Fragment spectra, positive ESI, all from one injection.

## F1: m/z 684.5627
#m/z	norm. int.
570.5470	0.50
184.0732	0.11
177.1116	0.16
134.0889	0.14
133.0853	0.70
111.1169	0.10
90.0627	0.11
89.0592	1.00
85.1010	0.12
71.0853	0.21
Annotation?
[M+NH4]+ of C36H74O10; a weak lead is CCCCCCCCCCCCCCCCCCOCCOCCOCCOCCOCCOCCOCCOCCOCCO or something close to it. Class: Organooxygen compounds. (p = 0.69). Retention 1171 s.
Chance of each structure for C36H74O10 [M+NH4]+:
69% CCCCCCCCCCCCCCCCCCOCCOCCOCCOCCOCCOCCOCCOCCOCCO
31% something else
Peak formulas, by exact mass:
184.0732 C9H12O4+•
111.1169 C8H15+
85.1010 C6H13+
71.0853 C5H11+

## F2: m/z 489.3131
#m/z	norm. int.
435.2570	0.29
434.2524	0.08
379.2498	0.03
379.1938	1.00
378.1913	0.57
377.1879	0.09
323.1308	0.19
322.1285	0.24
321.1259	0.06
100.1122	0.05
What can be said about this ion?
The ion is C29H46O4P+. This scan alone may not settle the call. Much of the strong signal is not assigned to this ion. Retention 1183 s.

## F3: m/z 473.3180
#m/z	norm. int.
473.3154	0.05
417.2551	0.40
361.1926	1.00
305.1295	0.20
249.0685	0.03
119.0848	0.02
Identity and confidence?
Tentative composition C29H46O3P+. Class: Benzene and substituted derivatives. (p = 0.72). Retention 1185 s.
Chance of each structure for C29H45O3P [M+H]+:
30% CC(C)(C)c1ccc(OP(C)(=O)Oc2ccc(C(C)(C)C)cc2C(C)(C)C)c(C(C)(C)C)c1
11% bis(2,4-ditert-butylphenyl) methyl phosphite, COP(Oc1ccc(C(C)(C)C)cc1C(C)(C)C)Oc1ccc(C(C)(C)C)cc1C(C)(C)C
4% Cc1cc(C(C)(C)C)c(OP(O)Oc2ccc(C(C)(C)C)cc2C(C)(C)C)c(C(C)(C)C)c1
3% Cc1cc(C(C)(C)C)cc(C(C)(C)C)c1OP(O)Oc1ccc(C(C)(C)C)cc1C(C)(C)C
52% something else
Peak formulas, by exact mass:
473.3154 precursor
417.2551 C25H38O3P+
361.1926 C21H30O3P+
305.1295 C17H22O3P+

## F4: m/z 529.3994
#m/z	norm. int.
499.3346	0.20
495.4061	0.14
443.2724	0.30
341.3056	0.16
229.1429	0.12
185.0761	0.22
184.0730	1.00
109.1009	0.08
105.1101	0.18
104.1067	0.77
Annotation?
By mass alone: 109.1009 C8H13+, 104.1067 C5H14NO+. Retention 1200 s.

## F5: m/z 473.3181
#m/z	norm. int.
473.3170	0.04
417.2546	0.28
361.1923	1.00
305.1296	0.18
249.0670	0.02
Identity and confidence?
Tentative composition C29H46O3P+. Class: Benzene and substituted derivatives. (p = 0.72). Retention 1173 s.
Chance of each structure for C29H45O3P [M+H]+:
30% CC(C)(C)c1ccc(OP(C)(=O)Oc2ccc(C(C)(C)C)cc2C(C)(C)C)c(C(C)(C)C)c1
11% bis(2,4-ditert-butylphenyl) methyl phosphite, COP(Oc1ccc(C(C)(C)C)cc1C(C)(C)C)Oc1ccc(C(C)(C)C)cc1C(C)(C)C
4% Cc1cc(C(C)(C)C)c(OP(O)Oc2ccc(C(C)(C)C)cc2C(C)(C)C)c(C(C)(C)C)c1
3% Cc1cc(C(C)(C)C)cc(C(C)(C)C)c1OP(O)Oc1ccc(C(C)(C)C)cc1C(C)(C)C
52% something else
Peak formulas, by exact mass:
473.3170 precursor
417.2546 C25H38O3P+
361.1923 C21H30O3P+
305.1296 C17H22O3P+

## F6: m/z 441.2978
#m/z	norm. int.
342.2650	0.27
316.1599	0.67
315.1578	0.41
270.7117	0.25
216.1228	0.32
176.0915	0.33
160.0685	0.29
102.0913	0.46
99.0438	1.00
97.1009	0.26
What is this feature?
[M+Na]+ of C26H42O4; a weak lead is Diisononyl phthalate, CC(C)CCCCCCOC(=O)c1ccccc1C(=O)OCCCCCCC(C)C or something close to it. Much of the strong signal is not assigned to this ion. Retention 1195 s.

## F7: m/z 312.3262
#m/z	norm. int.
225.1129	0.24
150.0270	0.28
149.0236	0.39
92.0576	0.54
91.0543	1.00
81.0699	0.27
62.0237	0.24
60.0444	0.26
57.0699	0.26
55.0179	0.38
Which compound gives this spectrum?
Tentative composition C20H42NO+. Retention 1196 s.

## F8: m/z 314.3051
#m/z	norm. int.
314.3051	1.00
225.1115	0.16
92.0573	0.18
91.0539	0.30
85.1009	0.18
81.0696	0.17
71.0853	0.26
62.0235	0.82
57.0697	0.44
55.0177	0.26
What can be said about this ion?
C19H40NO2+; most likely C19H39NO2 as [M+H]+. No structure assigned. (p = 0.85). Retention 1189 s.
Peak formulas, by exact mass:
314.3051 precursor
91.0539 C7H7+
85.1009 C6H13+
81.0696 C6H9+
71.0853 C5H11+
62.0235 CH4NO2+
57.0697 C4H9+
55.0177 C3H3O+

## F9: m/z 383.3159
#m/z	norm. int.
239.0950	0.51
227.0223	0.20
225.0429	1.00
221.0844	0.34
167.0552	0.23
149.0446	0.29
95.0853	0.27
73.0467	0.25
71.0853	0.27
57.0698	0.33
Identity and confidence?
The ion is C23H43O4+. This scan alone may not settle the call. Much of the strong signal is not assigned to this ion. Retention 1176 s.

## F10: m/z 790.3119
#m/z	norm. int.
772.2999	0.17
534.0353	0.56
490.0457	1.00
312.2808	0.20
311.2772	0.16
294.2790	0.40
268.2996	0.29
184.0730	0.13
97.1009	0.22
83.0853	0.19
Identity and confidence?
Losses from the precursor: H2O to 772.2999. By mass alone: 97.1009 C7H13+, 83.0853 C6H11+. Retention 1191 s.

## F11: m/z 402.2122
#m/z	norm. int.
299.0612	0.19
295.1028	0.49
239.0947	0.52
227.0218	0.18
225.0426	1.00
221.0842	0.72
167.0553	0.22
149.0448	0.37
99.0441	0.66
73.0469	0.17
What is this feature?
Reads as siloxane background ion. (p = 0.95). Retention 1196 s.

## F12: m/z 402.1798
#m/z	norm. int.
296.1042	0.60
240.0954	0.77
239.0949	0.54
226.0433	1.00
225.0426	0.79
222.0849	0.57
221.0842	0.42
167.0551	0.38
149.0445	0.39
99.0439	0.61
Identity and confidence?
By mass alone: 99.0439 C5H7O2+. Retention 1197 s.

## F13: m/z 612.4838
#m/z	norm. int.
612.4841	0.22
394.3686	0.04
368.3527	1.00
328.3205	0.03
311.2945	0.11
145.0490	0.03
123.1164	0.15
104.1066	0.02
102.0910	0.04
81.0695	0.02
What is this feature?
Tentative composition C35H66NO7+. Retention 1177 s.

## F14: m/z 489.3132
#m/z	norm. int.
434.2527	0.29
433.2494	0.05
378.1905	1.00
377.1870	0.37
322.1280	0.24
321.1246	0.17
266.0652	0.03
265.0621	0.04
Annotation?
The ion is C29H46O4P+. This scan alone may not settle the call. Much of the strong signal is not assigned to this ion. Retention 1181 s.

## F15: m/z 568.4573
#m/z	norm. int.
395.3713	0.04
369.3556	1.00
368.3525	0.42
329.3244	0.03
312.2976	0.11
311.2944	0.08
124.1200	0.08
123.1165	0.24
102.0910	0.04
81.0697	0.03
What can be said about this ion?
Tentative composition C33H62NO6+. This scan alone may not settle the call. Retention 1194 s.

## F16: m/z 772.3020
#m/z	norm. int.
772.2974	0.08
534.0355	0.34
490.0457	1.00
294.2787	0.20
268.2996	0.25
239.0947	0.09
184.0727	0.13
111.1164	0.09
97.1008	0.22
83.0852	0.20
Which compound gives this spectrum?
By mass alone: 111.1164 C8H15+, 97.1008 C7H13+, 83.0852 C6H11+. Retention 1192 s.

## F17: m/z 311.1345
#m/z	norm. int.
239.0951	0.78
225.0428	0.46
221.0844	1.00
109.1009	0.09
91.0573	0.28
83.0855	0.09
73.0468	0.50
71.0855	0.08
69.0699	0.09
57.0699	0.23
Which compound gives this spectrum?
Reads as siloxane background ion. (p = 0.95). Retention 1186 s.

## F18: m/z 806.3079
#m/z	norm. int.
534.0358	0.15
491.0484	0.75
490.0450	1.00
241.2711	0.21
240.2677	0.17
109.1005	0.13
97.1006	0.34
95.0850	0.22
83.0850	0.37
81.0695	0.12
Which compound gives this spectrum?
By mass alone: 109.1005 C8H13+, 97.1006 C7H13+, 95.0850 C7H11+, 83.0850 C6H11+, 81.0695 C6H9+. Retention 1171 s.

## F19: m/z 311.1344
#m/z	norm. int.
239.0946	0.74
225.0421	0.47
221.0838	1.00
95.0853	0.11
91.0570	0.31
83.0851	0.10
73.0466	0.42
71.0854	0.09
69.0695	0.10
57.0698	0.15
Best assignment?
Reads as siloxane background ion. (p = 0.95). Retention 1170 s.

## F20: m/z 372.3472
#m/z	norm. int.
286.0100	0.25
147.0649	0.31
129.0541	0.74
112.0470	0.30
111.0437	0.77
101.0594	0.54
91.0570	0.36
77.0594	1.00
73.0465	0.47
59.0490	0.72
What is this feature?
Tentative composition C22H46NO3+. (p = 0.79). Retention 1197 s.
Peak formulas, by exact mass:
129.0541 C6H9O3+
111.0437 C6H7O2+
101.0594 C5H9O2+
77.0594 C3H9O2+
59.0490 C3H7O+

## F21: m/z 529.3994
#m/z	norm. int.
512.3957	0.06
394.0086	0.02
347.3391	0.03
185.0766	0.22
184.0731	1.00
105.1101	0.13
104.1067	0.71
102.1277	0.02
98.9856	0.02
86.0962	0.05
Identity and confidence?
By mass alone: 104.1067 C5H14NO+. Ranked ion formulas (unconfirmed): C32H53N2O4+ (score 0.40, explains 63%). Retention 1170 s.

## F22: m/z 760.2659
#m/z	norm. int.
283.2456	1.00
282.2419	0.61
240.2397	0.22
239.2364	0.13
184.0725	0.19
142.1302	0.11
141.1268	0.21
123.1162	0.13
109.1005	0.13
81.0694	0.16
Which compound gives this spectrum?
By mass alone: 141.1268 C9H17O+, 123.1162 C9H15+, 109.1005 C8H13+, 81.0694 C6H9+. Retention 1170 s.

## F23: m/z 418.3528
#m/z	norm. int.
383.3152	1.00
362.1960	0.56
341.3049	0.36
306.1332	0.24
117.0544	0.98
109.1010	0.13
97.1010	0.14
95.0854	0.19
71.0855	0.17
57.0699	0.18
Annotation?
Tentative composition C23H48NO5+. Retention 1173 s.
Peak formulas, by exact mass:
383.3152 C23H43O4+
341.3049 C21H41O3+
117.0544 C5H9O3+
109.1010 C8H13+
97.1010 C7H13+
95.0854 C7H11+
71.0855 C5H11+
57.0699 C4H9+

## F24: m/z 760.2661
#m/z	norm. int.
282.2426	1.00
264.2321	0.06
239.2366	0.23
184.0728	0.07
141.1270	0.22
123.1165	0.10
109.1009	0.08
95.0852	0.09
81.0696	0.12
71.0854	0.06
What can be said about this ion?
By mass alone: 141.1270 C9H17O+, 123.1165 C9H15+, 109.1009 C8H13+, 95.0852 C7H11+, 81.0696 C6H9+, 71.0854 C5H11+. Retention 1169 s.

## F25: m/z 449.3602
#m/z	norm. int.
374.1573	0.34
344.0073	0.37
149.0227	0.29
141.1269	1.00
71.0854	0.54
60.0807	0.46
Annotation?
C26H50NaO4+; most likely C26H50O4 as [M+Na]+. No structure assigned. Class: Fatty Acyls. Another ion of the same compound would help confirm this. (p = 0.85). Retention 1186 s.
Peak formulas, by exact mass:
141.1269 C9H17O+
71.0854 C5H11+

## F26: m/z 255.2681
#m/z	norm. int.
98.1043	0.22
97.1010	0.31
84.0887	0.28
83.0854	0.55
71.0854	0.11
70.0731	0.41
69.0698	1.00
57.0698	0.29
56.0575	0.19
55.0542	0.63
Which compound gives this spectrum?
Tentative composition C17H35O+. (p = 0.77). Retention 1188 s.
Peak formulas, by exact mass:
97.1010 C7H13+
83.0854 C6H11+
71.0854 C5H11+
69.0698 C5H9+
57.0698 C4H9+
55.0542 C4H7+

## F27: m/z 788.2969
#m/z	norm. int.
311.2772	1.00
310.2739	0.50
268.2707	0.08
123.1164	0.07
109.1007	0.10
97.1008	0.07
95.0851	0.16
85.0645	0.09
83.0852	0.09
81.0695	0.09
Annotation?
By mass alone: 123.1164 C9H15+, 109.1007 C8H13+, 97.1008 C7H13+, 95.0851 C7H11+, 85.0645 C5H9O+, 83.0852 C6H11+, 81.0695 C6H9+. Retention 1191 s.

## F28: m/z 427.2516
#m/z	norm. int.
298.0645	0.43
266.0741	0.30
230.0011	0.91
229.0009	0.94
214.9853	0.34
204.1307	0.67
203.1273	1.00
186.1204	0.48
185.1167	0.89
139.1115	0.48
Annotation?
By mass alone: 139.1115 C9H15O+. Retention 1184 s.

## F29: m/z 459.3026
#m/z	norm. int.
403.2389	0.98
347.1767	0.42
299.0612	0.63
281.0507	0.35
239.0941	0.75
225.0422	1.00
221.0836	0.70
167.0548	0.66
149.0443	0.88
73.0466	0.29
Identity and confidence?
Losses from the precursor: C4H8 to 403.2389. By mass alone: 149.0443 C5H9O5+. Retention 1180 s.

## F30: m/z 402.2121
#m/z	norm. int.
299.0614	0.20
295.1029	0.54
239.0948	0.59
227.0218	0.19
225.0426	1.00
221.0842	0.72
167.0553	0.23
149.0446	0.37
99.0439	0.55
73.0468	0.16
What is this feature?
Reads as siloxane background ion. (p = 0.95). Retention 1169 s.

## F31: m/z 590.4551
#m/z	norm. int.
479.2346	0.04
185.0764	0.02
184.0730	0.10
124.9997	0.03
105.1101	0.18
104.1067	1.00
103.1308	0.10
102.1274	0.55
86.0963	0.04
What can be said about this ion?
Likely the lipid LPC O-24:2 (C32H64NO6P, [M+H]+). (p = 0.78). Retention 1180 s.
Peak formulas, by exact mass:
184.0730 C5H15NO4P+
104.1067 C5H14NO+
102.1274 C6H16N+
86.0963 C5H12N+

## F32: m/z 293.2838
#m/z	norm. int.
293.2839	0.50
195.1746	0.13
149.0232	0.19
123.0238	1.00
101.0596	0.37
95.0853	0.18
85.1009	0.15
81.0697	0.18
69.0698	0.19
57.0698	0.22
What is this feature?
By mass alone: 95.0853 C7H11+, 85.1009 C6H13+, 81.0697 C6H9+, 69.0698 C5H9+, 57.0698 C4H9+. Retention 1188 s.

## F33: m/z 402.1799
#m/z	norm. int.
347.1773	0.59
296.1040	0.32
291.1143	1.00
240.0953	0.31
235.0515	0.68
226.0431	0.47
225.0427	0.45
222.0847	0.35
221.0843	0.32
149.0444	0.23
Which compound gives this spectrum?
By mass alone: 149.0444 C5H9O5+. Retention 1186 s.

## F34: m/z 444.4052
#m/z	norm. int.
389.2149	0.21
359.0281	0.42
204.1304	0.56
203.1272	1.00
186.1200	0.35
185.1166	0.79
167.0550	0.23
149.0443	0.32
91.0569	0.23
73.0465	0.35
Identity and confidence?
C26H54NO4+; most likely C26H50O4 as [M+NH4]+. No structure assigned. Much of the strong signal is not assigned to this ion. Retention 1201 s.

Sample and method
Source: Homo sapiens
Mass spectrometer: Orbitrap Eclipse
Material: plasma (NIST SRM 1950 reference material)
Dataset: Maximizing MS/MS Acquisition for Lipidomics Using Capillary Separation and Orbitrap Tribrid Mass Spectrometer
Tags: lipidomics, nanoLC, tribrid instrument
